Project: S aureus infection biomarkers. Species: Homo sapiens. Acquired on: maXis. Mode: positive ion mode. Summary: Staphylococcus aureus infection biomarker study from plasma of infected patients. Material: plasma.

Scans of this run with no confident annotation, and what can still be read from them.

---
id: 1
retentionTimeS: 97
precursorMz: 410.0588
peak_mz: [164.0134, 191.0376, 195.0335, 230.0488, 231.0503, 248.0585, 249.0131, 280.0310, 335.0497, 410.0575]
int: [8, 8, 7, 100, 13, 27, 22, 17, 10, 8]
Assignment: Tentative formulas, best first: C12H17N3O11P+ 0.21.

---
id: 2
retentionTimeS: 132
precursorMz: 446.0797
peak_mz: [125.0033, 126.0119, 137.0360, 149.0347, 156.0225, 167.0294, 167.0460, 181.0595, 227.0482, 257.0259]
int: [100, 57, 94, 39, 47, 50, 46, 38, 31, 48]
annotation: [null, "C4H4N3S+", "C6H5N2O2+", "C7H5N2O2+", "C5H6N3OS+", null, "C7H7N2O3+", null, "C9H11N2O3S+", null]
Assignment: Ion C15H20N5O7S2+, likely [M+H]+ of C15H19N5O7S2; structure open.

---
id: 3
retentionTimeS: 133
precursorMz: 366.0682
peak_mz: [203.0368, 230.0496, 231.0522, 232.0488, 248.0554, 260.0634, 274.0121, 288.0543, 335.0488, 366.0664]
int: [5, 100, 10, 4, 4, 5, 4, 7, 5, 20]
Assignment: Tentative formulas, best first: C13H20NO7S2+ 0.12.

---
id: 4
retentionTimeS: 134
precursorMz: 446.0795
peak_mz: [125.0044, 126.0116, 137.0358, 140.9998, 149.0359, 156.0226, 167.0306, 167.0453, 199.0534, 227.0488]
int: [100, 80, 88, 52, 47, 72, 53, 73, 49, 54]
annotation: [null, "C4H4N3S+", "C6H5N2O2+", "C6H5O2S+", "C7H5N2O2+", "C5H6N3OS+", null, "C7H7N2O3+", "C8H11N2O2S+", "C9H11N2O3S+"]
Assignment: Ion C15H20N5O7S2+, likely [M+H]+ of C15H19N5O7S2; structure open.

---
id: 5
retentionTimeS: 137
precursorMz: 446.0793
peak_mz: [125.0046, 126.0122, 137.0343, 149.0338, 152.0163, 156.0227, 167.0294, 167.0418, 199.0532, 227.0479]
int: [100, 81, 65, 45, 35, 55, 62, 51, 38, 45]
annotation: [null, "C4H4N3S+", "C6H5N2O2+", "C7H5N2O2+", "C7H6NOS+", "C5H6N3OS+", null, null, "C8H11N2O2S+", null]
Assignment: Ion C15H20N5O7S2+, likely [M+H]+ of C15H19N5O7S2; structure open.

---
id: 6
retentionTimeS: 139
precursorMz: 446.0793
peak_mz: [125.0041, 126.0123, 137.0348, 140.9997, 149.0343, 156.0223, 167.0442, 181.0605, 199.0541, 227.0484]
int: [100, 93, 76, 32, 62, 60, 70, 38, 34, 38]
annotation: [null, "C4H4N3S+", "C6H5N2O2+", "C6H5O2S+", "C7H5N2O2+", "C5H6N3OS+", null, "C8H9N2O3+", "C8H11N2O2S+", "C9H11N2O3S+"]
Assignment: Ion C15H20N5O7S2+, likely [M+H]+ of C15H19N5O7S2; structure open.

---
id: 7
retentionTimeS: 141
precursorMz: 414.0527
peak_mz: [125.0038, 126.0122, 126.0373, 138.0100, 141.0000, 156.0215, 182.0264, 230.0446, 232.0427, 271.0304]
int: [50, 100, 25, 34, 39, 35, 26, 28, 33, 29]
annotation: [null, "C4H4N3S+", "C6H8NS+", null, "C6H5O2S+", "C5H6N3OS+", "C8H8NO2S+", null, null, null]
Assignment: Ion formula probably C14H16N5O6S2+.

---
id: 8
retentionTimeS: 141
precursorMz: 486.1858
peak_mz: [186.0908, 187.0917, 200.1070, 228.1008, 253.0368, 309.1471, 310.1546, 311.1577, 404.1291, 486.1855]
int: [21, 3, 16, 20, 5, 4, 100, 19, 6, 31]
annotation: ["C12H12NO+", null, "C13H14NO+", "C14H14NO2+", null, null, "C18H20N3O2+", null, "C22H18N3O5+ (C2H10O3 lost)", "C24H28N3O8+ precursor"]
Assignment: Tentatively Cc1nccn1CC1CCc2c(c3cccc(OC4OC(C(=O)O)C(O)C(O)C4O)c3n2C)C1=O or a related isomer (C24H27N3O8, [M+H]+). Likely class: Indoles and derivatives.
Candidates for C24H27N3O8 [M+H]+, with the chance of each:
- Cc1nccn1CC1CCc2c(c3cccc(OC4OC(C(=O)O)C(O)C(O)C4O)c3n2C)C1=O 0.61
- something else 0.39

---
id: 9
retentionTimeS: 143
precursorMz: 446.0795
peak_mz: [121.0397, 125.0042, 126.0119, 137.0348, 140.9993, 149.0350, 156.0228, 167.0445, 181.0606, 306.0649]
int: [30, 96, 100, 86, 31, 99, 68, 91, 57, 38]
annotation: ["C6H5N2O+", null, "C4H4N3S+", "C6H5N2O2+", null, "C7H5N2O2+", "C5H6N3OS+", "C7H7N2O3+", "C8H9N2O3+", null]
Assignment: Ion C15H20N5O7S2+, likely [M+H]+ of C15H19N5O7S2; structure open.

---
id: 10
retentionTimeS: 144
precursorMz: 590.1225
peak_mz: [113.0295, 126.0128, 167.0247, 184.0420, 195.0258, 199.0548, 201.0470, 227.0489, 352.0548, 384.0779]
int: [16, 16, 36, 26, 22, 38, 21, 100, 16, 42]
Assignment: Tentative formulas, best first: C23H28NO15S+ 0.13.

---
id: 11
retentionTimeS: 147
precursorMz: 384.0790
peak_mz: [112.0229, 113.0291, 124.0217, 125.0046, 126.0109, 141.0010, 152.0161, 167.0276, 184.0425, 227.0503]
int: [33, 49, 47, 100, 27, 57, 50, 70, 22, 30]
annotation: ["C5H6NS+", null, "C6H6NS+", null, null, "C6H5O2S+", "C7H6NOS+", "C7H7N2OS+", "C8H10NO2S+", null]
Assignment: Ion formula probably C14H18N5O4S2+.

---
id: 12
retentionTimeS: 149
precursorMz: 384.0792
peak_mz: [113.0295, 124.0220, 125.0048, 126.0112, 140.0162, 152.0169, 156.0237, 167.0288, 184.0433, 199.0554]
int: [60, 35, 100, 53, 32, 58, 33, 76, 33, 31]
annotation: [null, "C6H6NS+", null, "C4H4N3S+", "C6H6NOS+", "C7H6NOS+", "C5H6N3OS+", "C7H7N2OS+", "C8H10NO2S+", null]
Assignment: Ion C14H18N5O4S2+, likely [M+H]+ of C14H17N5O4S2; structure open.
Candidates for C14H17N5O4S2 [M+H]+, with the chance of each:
- COCC1=CSC2C(NC(=O)C(=NOC)c3csc(N)n3)C(=O)N2C1 (in silico) 0.11
- something else 0.89

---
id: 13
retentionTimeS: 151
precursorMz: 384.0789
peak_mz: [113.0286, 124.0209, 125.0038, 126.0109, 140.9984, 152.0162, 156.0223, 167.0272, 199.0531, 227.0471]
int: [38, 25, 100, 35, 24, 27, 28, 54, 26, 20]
annotation: [null, "C6H6NS+", null, "C4H4N3S+", null, "C7H6NOS+", "C5H6N3OS+", "C7H7N2OS+", "C8H11N2O2S+", null]
Assignment: Ion formula probably C14H18N5O4S2+.

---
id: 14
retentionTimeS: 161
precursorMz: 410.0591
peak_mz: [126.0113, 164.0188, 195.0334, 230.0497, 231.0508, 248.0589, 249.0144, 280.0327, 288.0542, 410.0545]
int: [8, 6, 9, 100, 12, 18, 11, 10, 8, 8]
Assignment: Tentative formulas, best first: C14H20NO9S2+ 0.39.

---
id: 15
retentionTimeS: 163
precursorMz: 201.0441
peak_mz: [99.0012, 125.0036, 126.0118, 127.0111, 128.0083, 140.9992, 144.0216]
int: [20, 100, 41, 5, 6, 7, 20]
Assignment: Reads as calcium adduct ion (CaC5H14O4Na+).

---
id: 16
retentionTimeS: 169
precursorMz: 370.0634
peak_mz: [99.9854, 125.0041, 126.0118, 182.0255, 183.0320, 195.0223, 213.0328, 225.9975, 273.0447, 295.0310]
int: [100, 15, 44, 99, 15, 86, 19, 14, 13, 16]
annotation: ["C3H2NOS+", null, "C4H4N3S+", null, null, "C8H7N2O2S+", "C8H9N2O3S+", null, "C12H9N4O2S+ (CH7NO2S lost)", "C11H11N4O2S2+ (C2H5NO2 lost)"]
Assignment: Ion formula probably C13H16N5O4S2+.

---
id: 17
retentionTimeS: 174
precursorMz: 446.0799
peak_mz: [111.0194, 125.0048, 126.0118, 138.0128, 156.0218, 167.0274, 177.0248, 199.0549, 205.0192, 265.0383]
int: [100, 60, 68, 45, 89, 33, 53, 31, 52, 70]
annotation: ["C4H3N2O2+", null, "C4H4N3S+", "C5H4N3S+", "C5H6N3OS+", "C7H7N2OS+", null, null, null, null]
Assignment: Ion formula probably C15H20N5O7S2+.
Candidates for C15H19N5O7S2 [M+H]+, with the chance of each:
- CON=C(C(=O)NC1C(=O)N2CC(O)(COC(C)=O)C(O)SC12)c1csc(N)n1 (in silico) 0.09
- COCC1=C(C(=O)O)NC(C(NC(=O)C(=NOC)c2csc(N)n2)C(=O)O)SC1 0.06
- something else 0.85

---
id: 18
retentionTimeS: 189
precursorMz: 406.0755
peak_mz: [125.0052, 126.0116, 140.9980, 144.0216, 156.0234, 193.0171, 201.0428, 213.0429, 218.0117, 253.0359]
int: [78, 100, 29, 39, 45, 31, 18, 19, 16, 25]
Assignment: Tentative formulas, best first: C14H20N3O7S2+ 0.12.

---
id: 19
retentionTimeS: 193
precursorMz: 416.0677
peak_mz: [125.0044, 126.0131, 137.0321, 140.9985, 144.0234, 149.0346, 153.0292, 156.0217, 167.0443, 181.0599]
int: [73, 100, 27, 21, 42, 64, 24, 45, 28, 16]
annotation: [null, "C4H4N3S+", null, null, "C4H6N3OS+", "C7H5N2O2+", "C6H5N2O3+", "C5H6N3OS+", null, null]
Assignment: Ion C14H18N5O6S2+, likely [M+H]+ of C14H17N5O6S2; structure open.

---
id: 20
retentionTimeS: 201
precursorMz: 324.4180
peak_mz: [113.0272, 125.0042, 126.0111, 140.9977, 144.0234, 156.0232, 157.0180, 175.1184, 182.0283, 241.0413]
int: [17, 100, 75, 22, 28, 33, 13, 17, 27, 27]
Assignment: Unassigned.

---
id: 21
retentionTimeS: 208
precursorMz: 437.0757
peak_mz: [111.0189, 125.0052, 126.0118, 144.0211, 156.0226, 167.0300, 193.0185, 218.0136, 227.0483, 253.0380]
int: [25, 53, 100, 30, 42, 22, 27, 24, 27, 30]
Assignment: Tentative formulas, best first: C17H17N4O8S+ 0.09.

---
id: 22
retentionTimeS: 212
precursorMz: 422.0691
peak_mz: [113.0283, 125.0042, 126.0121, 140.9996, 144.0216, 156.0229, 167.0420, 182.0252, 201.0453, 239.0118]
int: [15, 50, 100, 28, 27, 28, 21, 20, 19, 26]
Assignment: Tentative formulas, best first: C14H20N3O8S2+ 0.30.

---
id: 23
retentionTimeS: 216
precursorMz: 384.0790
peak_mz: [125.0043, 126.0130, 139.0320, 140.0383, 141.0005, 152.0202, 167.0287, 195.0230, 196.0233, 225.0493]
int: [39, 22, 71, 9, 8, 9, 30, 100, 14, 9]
annotation: [null, "C4H4N3S+", "C6H7N2S+", "C3H10NO3S+", "C6H5O2S+", null, "C7H7N2OS+", "C8H7N2O2S+", null, null]
Assignment: Ion C14H18N5O4S2+, likely [M+H]+ of C14H17N5O4S2; structure open.
Candidates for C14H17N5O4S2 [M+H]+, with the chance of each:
- COCC1=CSC2C(NC(=O)C(=NOC)c3csc(N)n3)C(=O)N2C1 (in silico) 0.18
- something else 0.82

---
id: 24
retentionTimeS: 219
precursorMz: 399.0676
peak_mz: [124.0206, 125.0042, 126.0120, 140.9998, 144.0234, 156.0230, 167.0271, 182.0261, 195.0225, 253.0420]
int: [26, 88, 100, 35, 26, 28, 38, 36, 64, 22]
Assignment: Tentative formulas, best first: C16H19N2O6S2+ 0.10.

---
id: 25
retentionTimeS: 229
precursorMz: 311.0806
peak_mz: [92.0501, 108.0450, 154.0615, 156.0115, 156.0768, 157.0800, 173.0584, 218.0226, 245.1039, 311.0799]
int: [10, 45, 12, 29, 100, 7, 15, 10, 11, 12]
annotation: ["C6H6N+ (piece *c1ccc(N)cc1)", "C6H6NO+", "C6H8N3O2+ (piece *Nc1cc(OC)nc(OC)n1)", "C6H6NO2S+ (piece *S(=O)(=O)c1ccc(N)cc1)", "C6H10N3O2+ (piece *Nc1cc(OC)nc(OC)n1)", null, null, "C6H8N3O4S+ (piece *S(=O)(=O)Nc1cc(OC)nc(OC)n1)", "C12H13N4O2+ (H2O2S lost)", "C12H15N4O4S+ precursor"]
Assignment: Likely Sulfadimethoxine, COc1cc(NS(=O)(=O)c2ccc(N)cc2)nc(OC)n1 (C12H14N4O4S, [M+H]+). Likely class: Benzene and substituted derivatives.
Candidates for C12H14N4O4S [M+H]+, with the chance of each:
- Sulfadimethoxine, COc1cc(NS(=O)(=O)c2ccc(N)cc2)nc(OC)n1 0.79
- sulphamoprine, COc1cc(OC)nc(NS(=O)(=O)c2ccc(N)cc2)n1 0.09
- Sulfadoxine, COc1ncnc(NS(=O)(=O)c2ccc(N)cc2)c1OC 0.05
- something else 0.07

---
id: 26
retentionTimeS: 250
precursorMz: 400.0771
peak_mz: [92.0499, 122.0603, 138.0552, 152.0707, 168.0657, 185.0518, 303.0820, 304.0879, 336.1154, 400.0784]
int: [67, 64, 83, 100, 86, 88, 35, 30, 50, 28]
annotation: [null, null, null, null, null, null, null, "C15H12F2N3O2+ (CH4O3S lost)", "C16H16F2N3O3+ (O2S lost)", "C16H16F2N3O5S+ precursor"]
Assignment: Likely COc1ccnc(CS(=O)(=O)c2nc3ccc(OC(F)F)cc3[nH]2)c1OC (C16H15F2N3O5S, [M+H]+). Likely class: Benzimidazoles.
Candidates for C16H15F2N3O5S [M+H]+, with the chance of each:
- COc1ccnc(CS(=O)(=O)c2nc3ccc(OC(F)F)cc3[nH]2)c1OC 0.80
- something else 0.20

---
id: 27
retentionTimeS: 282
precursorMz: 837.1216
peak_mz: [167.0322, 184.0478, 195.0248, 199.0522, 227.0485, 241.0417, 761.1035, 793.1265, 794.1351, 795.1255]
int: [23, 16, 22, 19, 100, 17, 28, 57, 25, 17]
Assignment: Mass differences fit CO2 to 793.1265.

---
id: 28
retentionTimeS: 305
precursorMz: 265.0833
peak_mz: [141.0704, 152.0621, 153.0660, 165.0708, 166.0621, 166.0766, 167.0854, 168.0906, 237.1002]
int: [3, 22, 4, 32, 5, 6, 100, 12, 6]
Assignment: Tentative formulas, best first: C15H14NaO3+ 0.11.

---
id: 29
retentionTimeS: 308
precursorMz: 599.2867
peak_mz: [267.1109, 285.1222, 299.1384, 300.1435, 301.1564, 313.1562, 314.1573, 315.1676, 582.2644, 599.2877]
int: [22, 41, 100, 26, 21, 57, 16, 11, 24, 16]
annotation: [null, null, null, null, null, null, null, null, "C34H36N3O6+ (NH3 lost)", "C34H39N4O6+ precursor"]
Assignment: Tentatively C=CC1=C(C)C(=Cc2[nH]c(Cc3[nH]c(C=C4NC(=O)C(C)=C4C=C)c(C)c3CCC(=O)O)c(CCC(=O)OC)c2C)NC1=O or a related isomer (C34H38N4O6, [M+H]+). Likely class: Tetrapyrroles and derivatives.
Candidates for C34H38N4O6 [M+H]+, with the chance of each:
- C=CC1=C(C)C(=Cc2[nH]c(Cc3[nH]c(C=C4NC(=O)C(C)=C4C=C)c(C)c3CCC(=O)O)c(CCC(=O)OC)c2C)NC1=O 0.10
- C=CC1=C(C)C(=O)NC1=Cc1[nH]c(Cc2[nH]c(C=C3NC(=O)C(C)=C3C=C)c(C)c2CCC(=O)OC)c(CCC(=O)O)c1C 0.04
- something else 0.86

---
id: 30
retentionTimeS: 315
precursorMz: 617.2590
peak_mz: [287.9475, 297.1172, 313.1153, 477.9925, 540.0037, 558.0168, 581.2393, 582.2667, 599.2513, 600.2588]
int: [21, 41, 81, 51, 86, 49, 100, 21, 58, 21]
annotation: [null, null, "C12H17N4O6+", null, null, null, "C33H33N4O6+ (2 H2O lost)", null, "C33H35N4O7+ (H2O lost)", null]
Assignment: Ion formula probably C33H37N4O8+. This scan alone may not settle the call.

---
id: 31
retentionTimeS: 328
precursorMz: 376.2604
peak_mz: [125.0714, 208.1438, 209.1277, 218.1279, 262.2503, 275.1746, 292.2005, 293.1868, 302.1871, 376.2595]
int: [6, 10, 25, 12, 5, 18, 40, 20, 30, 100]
annotation: ["C6H9N2O+", "C11H18N3O+", "C11H17N2O2+", "C12H16N3O+", null, "C16H23N2O2+", "C16H26N3O2+ (C5H8O lost)", "C16H25N2O3+ (C5H9N lost)", "C17H24N3O2+ (C4H10O lost)", "C21H34N3O3+ precursor"]
Assignment: [M+H]+ of C21H33N3O3; best candidate, uncertain: CC(C)(C)C(=O)Nc1cc(NC(=O)C(C)(C)C)cc(NC(=O)C(C)(C)C)c1. Likely class: Benzene and substituted derivatives.
Candidates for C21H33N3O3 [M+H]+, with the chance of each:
- CC(C)(C)C(=O)Nc1cc(NC(=O)C(C)(C)C)cc(NC(=O)C(C)(C)C)c1 0.70
- something else 0.30

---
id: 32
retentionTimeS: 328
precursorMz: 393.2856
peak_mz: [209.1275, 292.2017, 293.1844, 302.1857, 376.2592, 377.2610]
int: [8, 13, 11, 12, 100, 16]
annotation: ["C11H17N2O2+", "C16H26N3O2+", "C16H25N2O3+", null, "C21H34N3O3+ (NH3 lost)", null]
Assignment: [M+NH4]+ of C21H33N3O3; best candidate, uncertain: CC(C)(C)C(=O)Nc1cc(NC(=O)C(C)(C)C)cc(NC(=O)C(C)(C)C)c1. Likely class: Benzene and substituted derivatives.
Candidates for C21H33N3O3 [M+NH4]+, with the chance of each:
- CC(C)(C)C(=O)Nc1cc(NC(=O)C(C)(C)C)cc(NC(=O)C(C)(C)C)c1 0.67
- N-[3,5-bis(2-methylbutanoylamino)phenyl]-2-methylbutanamide, CCC(C)C(=O)Nc1cc(NC(=O)C(C)CC)cc(NC(=O)C(C)CC)c1 0.05
- something else 0.28

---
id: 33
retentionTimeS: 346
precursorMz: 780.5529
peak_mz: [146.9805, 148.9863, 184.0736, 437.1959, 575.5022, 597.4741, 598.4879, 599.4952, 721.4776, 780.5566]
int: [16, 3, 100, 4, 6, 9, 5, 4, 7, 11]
annotation: [null, null, null, null, null, null, null, null, "C39H71NaO8P+ (C3H9N lost)", "C42H80NNaO8P+ precursor"]
Assignment: Ion formula probably C42H80NNaO8P+. Likely class: Glycerophospholipids.

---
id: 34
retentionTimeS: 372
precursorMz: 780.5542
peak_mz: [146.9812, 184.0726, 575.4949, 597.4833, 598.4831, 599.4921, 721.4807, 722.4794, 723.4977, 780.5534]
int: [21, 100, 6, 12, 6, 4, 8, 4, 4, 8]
annotation: ["C2H5NaO4P+", null, null, null, null, null, "C39H71NaO8P+ (C3H9N lost)", null, null, "C42H80NNaO8P+ precursor"]
Assignment: Ion formula probably C42H80NNaO8P+. Likely class: Glycerophospholipids.
